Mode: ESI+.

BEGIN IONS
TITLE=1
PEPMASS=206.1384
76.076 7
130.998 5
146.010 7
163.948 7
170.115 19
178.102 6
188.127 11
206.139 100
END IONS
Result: Ion formula C9H20NO4+; adduct and structure open. This scan alone may not settle the call. tR 5.4 min.

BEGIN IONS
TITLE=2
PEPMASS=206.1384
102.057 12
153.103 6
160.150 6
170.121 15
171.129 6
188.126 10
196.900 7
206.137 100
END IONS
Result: Ion formula probably C9H20NO4+. tR 5.4 min.

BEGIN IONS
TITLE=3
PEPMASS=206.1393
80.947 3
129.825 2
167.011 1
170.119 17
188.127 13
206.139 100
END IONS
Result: Ion C9H20NO4+, likely [M+H]+ of C9H19NO4; structure open. tR 5.5 min.
Candidates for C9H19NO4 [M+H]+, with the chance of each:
  Dexpanthenol, CC(C)(CO)C(O)C(=O)NCCCO: 0.26
  2-(hydroxymethyl)-6-propylpiperidine-3,4,5-triol, CCCC1NC(CO)C(O)C(O)C1O: 0.13
  2-(hydroxymethyl)-1-propylpiperidine-3,4,5-triol, CCCN1CC(O)C(O)C(O)C1CO: 0.04
  other: 0.57
Peaks:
  206.139 = C9H20NO4+ (precursor)
  188.127 = C9H18NO3+ (H2O lost)
  170.119 = C9H16NO2+ (2 H2O lost)

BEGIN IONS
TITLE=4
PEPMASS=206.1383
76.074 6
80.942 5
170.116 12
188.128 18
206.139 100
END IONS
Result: Tentatively Dexpanthenol, CC(C)(CO)C(O)C(=O)NCCCO (C9H19NO4, [M+H]+). tR 5.5 min.
Candidates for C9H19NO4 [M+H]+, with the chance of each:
  Dexpanthenol, CC(C)(CO)C(O)C(=O)NCCCO: 0.66
  CC(O)CNC(=O)C(O)C(C)(C)CO (in silico): 0.06
  other: 0.28
Peaks:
  206.139 = C9H20NO4+ (precursor)
  188.128 = C9H18NO3+ (H2O lost)
  170.116 = C9H16NO2+ (2 H2O lost)
  76.074 = C3H10NO+ (C6H10O3 lost)

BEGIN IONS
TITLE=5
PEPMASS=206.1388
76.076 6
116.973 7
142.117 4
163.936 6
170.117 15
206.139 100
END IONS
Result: [M+H]+ of C9H19NO4; a weak lead is Dexpanthenol, CC(C)(CO)C(O)C(=O)NCCCO or something close to it. tR 5.5 min.
Candidates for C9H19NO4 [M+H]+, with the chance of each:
  Dexpanthenol, CC(C)(CO)C(O)C(=O)NCCCO: 0.32
  other: 0.68
Peaks:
  206.139 = C9H20NO4+ (precursor)
  170.117 = C9H16NO2+ (2 H2O lost)
  76.076 = C3H10NO+ (C6H10O3 lost)

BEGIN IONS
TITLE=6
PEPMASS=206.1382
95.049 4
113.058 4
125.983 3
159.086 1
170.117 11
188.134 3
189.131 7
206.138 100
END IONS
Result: Ion formula C9H20NO4+; adduct and structure open. This scan alone may not settle the call. tR 5.5 min.

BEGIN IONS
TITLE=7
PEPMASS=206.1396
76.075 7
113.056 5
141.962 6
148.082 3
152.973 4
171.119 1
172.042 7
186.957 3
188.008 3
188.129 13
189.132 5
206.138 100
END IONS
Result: Tentatively Dexpanthenol, CC(C)(CO)C(O)C(=O)NCCCO (C9H19NO4, [M+H]+). tR 5.7 min.

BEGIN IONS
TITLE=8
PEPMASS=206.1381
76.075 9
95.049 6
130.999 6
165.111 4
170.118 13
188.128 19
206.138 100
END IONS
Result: Tentatively Dexpanthenol, CC(C)(CO)C(O)C(=O)NCCCO (C9H19NO4, [M+H]+). tR 5.7 min.
Candidates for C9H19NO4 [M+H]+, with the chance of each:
  Dexpanthenol, CC(C)(CO)C(O)C(=O)NCCCO: 0.64
  CC(O)CNC(=O)C(O)C(C)(C)CO (in silico): 0.06
  other: 0.30
Peaks:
  206.138 = C9H20NO4+ (precursor)
  188.128 = C9H18NO3+ (H2O lost)
  170.118 = C9H16NO2+ (2 H2O lost)
  165.111 = C7H17O4+ (C2H3N lost)
  95.049 = C6H7O+ (C3H13NO3 lost)
  76.075 = C3H10NO+ (C6H10O3 lost)

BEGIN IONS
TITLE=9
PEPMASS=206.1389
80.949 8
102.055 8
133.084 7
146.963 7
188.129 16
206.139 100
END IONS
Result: Ion C9H20NO4+, likely [M+H]+ of C9H19NO4; structure open. tR 5.8 min.
Candidates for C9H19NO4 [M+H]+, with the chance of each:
  Dexpanthenol, CC(C)(CO)C(O)C(=O)NCCCO: 0.32
  other: 0.68
Peaks:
  206.139 = C9H20NO4+ (precursor)
  188.129 = C9H18NO3+ (H2O lost)
  102.055 = C4H8NO2+ (C5H12O2 lost)

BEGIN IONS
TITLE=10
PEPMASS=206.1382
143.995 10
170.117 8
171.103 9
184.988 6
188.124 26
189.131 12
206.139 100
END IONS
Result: Ion formula C9H20NO4+; adduct and structure open. tR 5.8 min.

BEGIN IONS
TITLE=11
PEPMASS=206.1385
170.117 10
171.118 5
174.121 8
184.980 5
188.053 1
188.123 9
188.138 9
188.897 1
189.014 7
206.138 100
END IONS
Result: Ion formula C9H20NO4+; adduct and structure open. tR 5.8 min.

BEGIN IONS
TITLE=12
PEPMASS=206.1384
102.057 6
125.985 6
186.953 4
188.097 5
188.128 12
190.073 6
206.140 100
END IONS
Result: Ion formula probably C9H20NO4+. tR 5.9 min.

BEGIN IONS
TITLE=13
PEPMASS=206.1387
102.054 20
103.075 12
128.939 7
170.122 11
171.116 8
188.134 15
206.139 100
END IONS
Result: [M+H]+ of C9H19NO4; a weak lead is Dexpanthenol, CC(C)(CO)C(O)C(=O)NCCCO or something close to it. tR 5.9 min.

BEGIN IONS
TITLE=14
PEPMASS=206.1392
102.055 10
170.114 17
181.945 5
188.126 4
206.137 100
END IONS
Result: Ion C9H20NO4+, likely [M+H]+ of C9H19NO4; structure open. tR 5.9 min.

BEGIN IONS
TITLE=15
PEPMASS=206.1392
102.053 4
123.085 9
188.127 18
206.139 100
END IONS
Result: Ion C9H20NO4+, likely [M+H]+ of C9H19NO4; structure open. tR 6.0 min.
Candidates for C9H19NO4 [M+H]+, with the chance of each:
  Dexpanthenol, CC(C)(CO)C(O)C(=O)NCCCO: 0.26
  2-propylazepane-3,4,5,6-tetrol, CCCC1NCC(O)C(O)C(O)C1O: 0.05
  2-(hydroxymethyl)-2-propylpiperidine-3,4,5-triol, CCCC1(CO)NCC(O)C(O)C1O: 0.05
  other: 0.64
Peaks:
  206.139 = C9H20NO4+ (precursor)
  188.127 = C9H18NO3+ (H2O lost)

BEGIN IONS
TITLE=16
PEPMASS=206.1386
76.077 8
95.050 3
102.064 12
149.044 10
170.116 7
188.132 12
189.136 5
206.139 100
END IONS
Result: Ion formula C9H20NO4+; adduct and structure open. tR 6.0 min.

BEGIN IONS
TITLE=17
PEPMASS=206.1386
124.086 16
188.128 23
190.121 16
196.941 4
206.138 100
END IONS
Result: [M+H]+ of C9H19NO4; a weak lead is Dexpanthenol, CC(C)(CO)C(O)C(=O)NCCCO or something close to it. This scan alone may not settle the call. tR 6.0 min.
Candidates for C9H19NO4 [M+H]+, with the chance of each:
  Dexpanthenol, CC(C)(CO)C(O)C(=O)NCCCO: 0.39
  other: 0.61
Peaks:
  206.138 = C9H20NO4+ (precursor)
  188.128 = C9H18NO3+ (H2O lost)

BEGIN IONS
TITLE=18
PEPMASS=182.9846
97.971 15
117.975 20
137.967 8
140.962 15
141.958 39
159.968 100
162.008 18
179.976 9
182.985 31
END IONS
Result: Reads as inorganic or metal-containing ion. tR 6.1 min.

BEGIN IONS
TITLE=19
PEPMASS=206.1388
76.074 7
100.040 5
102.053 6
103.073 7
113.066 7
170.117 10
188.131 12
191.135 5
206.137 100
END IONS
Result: Ion formula C9H20NO4+; adduct and structure open. This scan alone may not settle the call. tR 6.1 min.

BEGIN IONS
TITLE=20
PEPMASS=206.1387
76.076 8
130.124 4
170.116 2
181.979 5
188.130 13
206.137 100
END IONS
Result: [M+H]+ of C9H19NO4; a weak lead is Dexpanthenol, CC(C)(CO)C(O)C(=O)NCCCO or something close to it. tR 6.1 min.
Candidates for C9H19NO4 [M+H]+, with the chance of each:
  Dexpanthenol, CC(C)(CO)C(O)C(=O)NCCCO: 0.32
  other: 0.68
Peaks:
  206.137 = C9H20NO4+ (precursor)
  188.130 = C9H18NO3+ (H2O lost)
  170.116 = C9H16NO2+ (2 H2O lost)
  130.124 = C7H16NO+ (C2H4O3 lost)
  76.076 = C3H10NO+ (C6H10O3 lost)

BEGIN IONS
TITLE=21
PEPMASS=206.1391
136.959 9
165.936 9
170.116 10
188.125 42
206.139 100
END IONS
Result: Ion formula probably C9H20NO4+. tR 6.2 min.

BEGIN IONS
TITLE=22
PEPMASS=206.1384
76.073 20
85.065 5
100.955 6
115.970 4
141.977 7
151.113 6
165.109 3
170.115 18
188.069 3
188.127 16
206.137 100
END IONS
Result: Ion formula C9H20NO4+; adduct and structure open. This scan alone may not settle the call. tR 6.3 min.

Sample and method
MS platform: maXis
Study design: Skin swab extracts from human subjects, including lesions, were analysed by LC-MS/MS for untargeted metabolomics. Swabs were arranged on two plates, with blanks, pooled QCs, saline and lotion controls.
Run type: blank
Study: skin swabs
Tags: skin swabs, lesions
